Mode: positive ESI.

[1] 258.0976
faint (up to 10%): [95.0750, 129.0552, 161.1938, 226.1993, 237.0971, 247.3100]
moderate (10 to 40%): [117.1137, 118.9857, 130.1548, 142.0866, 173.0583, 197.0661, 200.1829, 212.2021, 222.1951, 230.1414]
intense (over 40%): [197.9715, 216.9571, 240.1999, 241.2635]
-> Small ions: 142.0866 C7H12NO2+, 117.1137 C4H13N4+. No confident formula. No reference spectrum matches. Eluted at 1.8 min.

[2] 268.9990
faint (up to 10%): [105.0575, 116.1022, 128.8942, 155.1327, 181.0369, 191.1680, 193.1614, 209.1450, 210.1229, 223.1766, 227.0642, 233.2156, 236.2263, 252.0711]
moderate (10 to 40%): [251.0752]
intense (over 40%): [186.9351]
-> Reads as salt cluster ion (C6H9O6Na4+). A better scan would help confirm this. Eluted at 2.8 min.

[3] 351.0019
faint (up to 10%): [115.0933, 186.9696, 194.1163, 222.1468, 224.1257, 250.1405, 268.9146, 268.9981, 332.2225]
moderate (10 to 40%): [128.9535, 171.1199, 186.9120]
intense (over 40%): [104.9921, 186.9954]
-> Reads as salt cluster ion (C8H12O8Na5+). Eluted at 2.6 min.

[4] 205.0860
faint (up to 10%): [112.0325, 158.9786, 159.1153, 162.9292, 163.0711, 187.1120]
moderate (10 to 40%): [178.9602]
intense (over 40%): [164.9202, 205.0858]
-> Reads as inorganic or metal-containing ion. Eluted at 0.9 min.

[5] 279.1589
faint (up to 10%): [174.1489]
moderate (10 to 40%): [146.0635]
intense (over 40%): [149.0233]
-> Ion formula probably C16H23O4+. Eluted at 2.9 min.
Possible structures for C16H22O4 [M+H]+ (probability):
- Dibutyl phthalate, CCCCOC(=O)c1ccccc1C(=O)OCCCC 27%
- other 73%

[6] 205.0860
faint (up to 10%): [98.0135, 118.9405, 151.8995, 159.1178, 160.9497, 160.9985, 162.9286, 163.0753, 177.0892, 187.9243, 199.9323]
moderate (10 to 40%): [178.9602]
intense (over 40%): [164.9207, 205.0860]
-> Reads as inorganic or metal-containing ion. Eluted at 2.0 min.

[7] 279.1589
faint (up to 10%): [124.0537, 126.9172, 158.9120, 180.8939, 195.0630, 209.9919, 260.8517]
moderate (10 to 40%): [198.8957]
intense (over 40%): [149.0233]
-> The ion is C16H23O4+. Likely class: Benzene and substituted derivatives. A better scan would help confirm this. Eluted at 2.2 min.
Possible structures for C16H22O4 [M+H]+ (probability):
- Dibutyl phthalate, CCCCOC(=O)c1ccccc1C(=O)OCCCC 22%
- Diisobutyl phthalate, CC(C)COC(=O)c1ccccc1C(=O)OCC(C)C 4%
- Octyl hydrogen phthalate, CCCCCCCCOC(=O)c1ccccc1C(=O)O 3%
- other 71%

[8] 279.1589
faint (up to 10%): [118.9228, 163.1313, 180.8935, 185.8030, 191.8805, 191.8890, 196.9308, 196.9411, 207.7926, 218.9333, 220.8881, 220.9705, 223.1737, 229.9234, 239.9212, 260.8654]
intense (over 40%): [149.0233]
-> Likely formula C16H22O4 ([M+H]+, ion C16H23O4+). Likely class: Benzene and substituted derivatives. A better scan would help confirm this. Eluted at 1.5 min.
Possible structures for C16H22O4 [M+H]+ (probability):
- Dibutyl phthalate, CCCCOC(=O)c1ccccc1C(=O)OCCCC 29%
- Diisobutyl phthalate, CC(C)COC(=O)c1ccccc1C(=O)OCC(C)C 9%
- MEHP, CCCCC(CC)COC(=O)c1ccccc1C(=O)O 6%
- Octyl hydrogen phthalate, CCCCCCCCOC(=O)c1ccccc1C(=O)O 4%
- other 52%

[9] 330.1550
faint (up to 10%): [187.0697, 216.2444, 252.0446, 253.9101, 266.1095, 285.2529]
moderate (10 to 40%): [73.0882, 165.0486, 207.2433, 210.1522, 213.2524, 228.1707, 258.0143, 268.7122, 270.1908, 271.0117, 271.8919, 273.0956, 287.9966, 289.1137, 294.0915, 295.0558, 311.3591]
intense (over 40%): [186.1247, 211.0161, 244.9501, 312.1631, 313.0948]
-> Ion formula probably C16H20N5O3+. A better scan would help confirm this. Eluted at 0.6 min.

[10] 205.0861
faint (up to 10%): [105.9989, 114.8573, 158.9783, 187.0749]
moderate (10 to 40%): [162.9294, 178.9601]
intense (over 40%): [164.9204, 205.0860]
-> Ion formula probably C12H13O3+. A better scan would help confirm this. Eluted at 1.3 min.

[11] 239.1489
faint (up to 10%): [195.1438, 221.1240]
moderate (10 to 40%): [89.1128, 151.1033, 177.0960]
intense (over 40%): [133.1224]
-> Likely pentaethylene glycol, OCCOCCOCCOCCOCCO (C10H22O6, [M+H]+). Likely class: Organooxygen compounds. A better scan would help confirm this. Eluted at 2.4 min.
Possible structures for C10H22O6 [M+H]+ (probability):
- pentaethylene glycol, OCCOCCOCCOCCOCCO 87%
- other 13%

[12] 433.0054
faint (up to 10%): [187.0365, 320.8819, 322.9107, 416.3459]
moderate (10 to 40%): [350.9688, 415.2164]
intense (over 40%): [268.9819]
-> Reads as inorganic or metal-containing ion. Eluted at 2.7 min.

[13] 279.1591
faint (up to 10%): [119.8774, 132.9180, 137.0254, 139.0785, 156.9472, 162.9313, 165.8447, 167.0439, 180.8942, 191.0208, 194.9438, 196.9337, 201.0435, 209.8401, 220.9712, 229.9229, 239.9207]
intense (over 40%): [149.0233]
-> Likely formula C16H22O4 ([M+H]+, ion C16H23O4+). Likely class: Benzene and substituted derivatives. A better scan would help confirm this. Eluted at 0.5 min.
Possible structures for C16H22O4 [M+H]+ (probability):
- Dibutyl phthalate, CCCCOC(=O)c1ccccc1C(=O)OCCCC 28%
- MEHP, CCCCC(CC)COC(=O)c1ccccc1C(=O)O 8%
- Diisobutyl phthalate, CC(C)COC(=O)c1ccccc1C(=O)OCC(C)C 7%
- Octyl hydrogen phthalate, CCCCCCCCOC(=O)c1ccccc1C(=O)O 4%
- other 53%

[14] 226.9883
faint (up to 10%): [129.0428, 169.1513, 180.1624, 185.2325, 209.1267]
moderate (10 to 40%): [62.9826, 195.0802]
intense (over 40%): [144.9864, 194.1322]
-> Reads as salt cluster ion (C4H7O5Na4+). A better scan would help confirm this. Eluted at 2.6 min.

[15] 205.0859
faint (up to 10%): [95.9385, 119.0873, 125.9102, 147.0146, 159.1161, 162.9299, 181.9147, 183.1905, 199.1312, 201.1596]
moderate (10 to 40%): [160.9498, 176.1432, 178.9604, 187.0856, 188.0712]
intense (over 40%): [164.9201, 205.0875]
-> Ion formula probably C12H13O3+. A better scan would help confirm this. Eluted at 3.0 min.

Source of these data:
Sample origin: Homo sapiens
Method: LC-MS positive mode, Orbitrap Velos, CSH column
Material: plasma
Extract: modified Folch chloroform/methanol
Dataset: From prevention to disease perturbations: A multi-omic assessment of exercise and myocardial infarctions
